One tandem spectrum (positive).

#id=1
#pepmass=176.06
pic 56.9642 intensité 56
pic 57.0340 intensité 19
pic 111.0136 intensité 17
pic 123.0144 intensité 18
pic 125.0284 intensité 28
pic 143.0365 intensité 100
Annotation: Likely inorganic or metal-containing ion. A better scan would help confirm this. (p = 0.78). Retention 3.5 min.

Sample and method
Organism: Mus musculus
Mass spectrometer: ABI Sciex 5600 TripleTOF
Genotype: Ahr heterozygous (Ahr+/-)
Treatment: none (chow diet)
Material: serum
Run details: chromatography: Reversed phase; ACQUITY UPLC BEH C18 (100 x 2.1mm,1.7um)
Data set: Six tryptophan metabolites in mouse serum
